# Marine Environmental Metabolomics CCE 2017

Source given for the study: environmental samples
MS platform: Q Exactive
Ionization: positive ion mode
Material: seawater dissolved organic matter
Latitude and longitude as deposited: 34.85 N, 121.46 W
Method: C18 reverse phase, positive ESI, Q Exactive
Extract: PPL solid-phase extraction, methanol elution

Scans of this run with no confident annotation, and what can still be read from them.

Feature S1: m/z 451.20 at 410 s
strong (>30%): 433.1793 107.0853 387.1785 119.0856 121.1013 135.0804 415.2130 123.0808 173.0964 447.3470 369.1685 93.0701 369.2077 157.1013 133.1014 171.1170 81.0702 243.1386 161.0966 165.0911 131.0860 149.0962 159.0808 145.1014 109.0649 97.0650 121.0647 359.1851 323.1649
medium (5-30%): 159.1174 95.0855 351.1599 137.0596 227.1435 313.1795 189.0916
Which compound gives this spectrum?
By mass alone: 171.1170 C13H15+, 159.1174 C12H15+, 149.0962 C10H13O+, 135.0804 C9H11O+, 131.0860 C10H11+, 123.0808 C8H11O+, 121.1013 C9H13+, 121.0647 C8H9O+, 119.0856 C9H11+, 109.0649 C7H9O+, 107.0853 C8H11+, 97.0650 C6H9O+, 95.0855 C7H11+, 93.0701 C7H9+, 81.0702 C6H9+. No formula scored well. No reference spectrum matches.

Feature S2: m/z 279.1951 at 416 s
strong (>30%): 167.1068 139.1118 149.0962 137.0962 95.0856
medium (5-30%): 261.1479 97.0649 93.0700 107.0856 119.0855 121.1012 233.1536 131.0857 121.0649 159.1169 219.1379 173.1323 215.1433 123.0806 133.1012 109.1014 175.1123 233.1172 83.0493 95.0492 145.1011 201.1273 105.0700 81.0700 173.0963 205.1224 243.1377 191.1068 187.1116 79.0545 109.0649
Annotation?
By mass alone: 173.1323 C13H17+, 159.1169 C12H15+, 149.0962 C10H13O+, 139.1118 C9H15O+, 137.0962 C9H13O+, 131.0857 C10H11+, 123.0806 C8H11O+, 121.1012 C9H13+, 121.0649 C8H9O+, 119.0855 C9H11+, 109.1014 C8H13+, 109.0649 C7H9O+, 107.0856 C8H11+, 105.0700 C8H9+, 97.0649 C6H9O+, 95.0856 C7H11+, 95.0492 C6H7O+, 93.0700 C7H9+, 83.0493 C5H7O+, 81.0700 C6H9+, 79.0545 C6H7+. No formula scored well. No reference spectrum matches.

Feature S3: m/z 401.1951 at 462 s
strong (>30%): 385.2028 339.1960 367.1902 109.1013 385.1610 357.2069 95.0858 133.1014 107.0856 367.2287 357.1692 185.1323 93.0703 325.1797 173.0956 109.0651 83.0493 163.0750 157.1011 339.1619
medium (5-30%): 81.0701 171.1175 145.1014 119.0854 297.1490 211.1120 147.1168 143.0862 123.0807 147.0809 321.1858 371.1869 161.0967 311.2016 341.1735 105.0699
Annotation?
By mass alone: 171.1175 C13H15+, 147.1168 C11H15+, 143.0862 C11H11+, 123.0807 C8H11O+, 119.0854 C9H11+, 109.1013 C8H13+, 109.0651 C7H9O+, 107.0856 C8H11+, 105.0699 C8H9+, 95.0858 C7H11+, 93.0703 C7H9+, 83.0493 C5H7O+, 81.0701 C6H9+. No formula scored well. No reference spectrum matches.

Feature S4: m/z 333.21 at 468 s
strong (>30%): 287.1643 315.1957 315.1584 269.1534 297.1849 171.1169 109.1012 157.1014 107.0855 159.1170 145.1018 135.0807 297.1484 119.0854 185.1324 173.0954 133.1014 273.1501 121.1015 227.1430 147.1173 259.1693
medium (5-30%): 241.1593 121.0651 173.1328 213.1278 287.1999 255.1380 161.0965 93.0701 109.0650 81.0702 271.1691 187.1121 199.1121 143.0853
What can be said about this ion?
By mass alone: 173.1328 C13H17+, 171.1169 C13H15+, 159.1170 C12H15+, 147.1173 C11H15+, 143.0853 C11H11+, 121.1015 C9H13+, 121.0651 C8H9O+, 119.0854 C9H11+, 109.1012 C8H13+, 109.0650 C7H9O+, 107.0855 C8H11+, 93.0701 C7H9+, 81.0702 C6H9+. No formula scored well. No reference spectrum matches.

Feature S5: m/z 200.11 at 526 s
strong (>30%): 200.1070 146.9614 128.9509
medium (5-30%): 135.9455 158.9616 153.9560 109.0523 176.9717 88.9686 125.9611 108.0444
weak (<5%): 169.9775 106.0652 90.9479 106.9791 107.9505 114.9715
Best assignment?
No formula scored well. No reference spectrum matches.

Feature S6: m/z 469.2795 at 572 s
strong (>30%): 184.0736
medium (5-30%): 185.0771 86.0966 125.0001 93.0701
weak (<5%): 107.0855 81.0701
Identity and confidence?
By mass alone: 93.0701 C7H9+, 86.0966 C5H12N+. No formula scored well. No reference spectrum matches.

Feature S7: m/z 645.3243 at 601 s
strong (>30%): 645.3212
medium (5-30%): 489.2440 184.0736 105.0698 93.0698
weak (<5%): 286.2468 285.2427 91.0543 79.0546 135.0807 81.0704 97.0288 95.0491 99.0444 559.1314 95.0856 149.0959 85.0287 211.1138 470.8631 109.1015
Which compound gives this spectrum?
By mass alone: 149.0959 C10H13O+, 135.0807 C9H11O+, 109.1015 C8H13+, 105.0698 C8H9+, 99.0444 C5H7O2+, 97.0288 C5H5O2+, 95.0856 C7H11+, 95.0491 C6H7O+, 93.0698 C7H9+, 91.0543 C7H7+, 85.0287 C4H5O2+, 81.0704 C6H9+, 79.0546 C6H7+. No formula scored well. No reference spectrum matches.

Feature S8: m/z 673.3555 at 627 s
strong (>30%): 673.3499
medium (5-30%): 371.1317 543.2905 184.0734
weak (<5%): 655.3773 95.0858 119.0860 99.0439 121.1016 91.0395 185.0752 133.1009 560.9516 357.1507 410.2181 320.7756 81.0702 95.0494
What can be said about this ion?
By mass alone: 121.1016 C9H13+, 119.0860 C9H11+, 99.0439 C5H7O2+, 95.0858 C7H11+, 95.0494 C6H7O+, 91.0395 C3H7O3+, 81.0702 C6H9+. No formula scored well. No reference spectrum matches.

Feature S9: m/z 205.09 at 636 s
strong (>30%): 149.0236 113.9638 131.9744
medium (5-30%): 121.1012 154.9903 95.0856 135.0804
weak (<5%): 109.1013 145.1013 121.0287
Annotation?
By mass alone: 95.0856 C7H11+. No formula scored well. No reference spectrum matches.

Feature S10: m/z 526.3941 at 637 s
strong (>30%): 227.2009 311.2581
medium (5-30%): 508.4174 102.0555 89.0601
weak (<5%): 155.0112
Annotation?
By mass alone: 102.0555 C4H8NO2+, 89.0601 C4H9O2+. No formula scored well. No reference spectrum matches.

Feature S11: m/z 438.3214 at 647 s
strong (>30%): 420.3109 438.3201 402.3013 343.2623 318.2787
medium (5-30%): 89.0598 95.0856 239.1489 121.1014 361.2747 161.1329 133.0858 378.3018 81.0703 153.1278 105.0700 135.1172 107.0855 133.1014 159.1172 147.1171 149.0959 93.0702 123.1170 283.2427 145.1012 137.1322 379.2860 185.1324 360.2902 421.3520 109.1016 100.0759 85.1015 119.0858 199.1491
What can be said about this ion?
By mass alone: 161.1329 C12H17+, 159.1172 C12H15+, 153.1278 C10H17O+, 149.0959 C10H13O+, 147.1171 C11H15+, 137.1322 C10H17+, 135.1172 C10H15+, 123.1170 C9H15+, 121.1014 C9H13+, 119.0858 C9H11+, 109.1016 C8H13+, 107.0855 C8H11+, 105.0700 C8H9+, 100.0759 C5H10NO+, 95.0856 C7H11+, 93.0702 C7H9+, 89.0598 C4H9O2+, 85.1015 C6H13+, 81.0703 C6H9+. Commonly read as 89.0598 (polyethylene glycol unit), though other structures fit. No formula scored well. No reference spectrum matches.
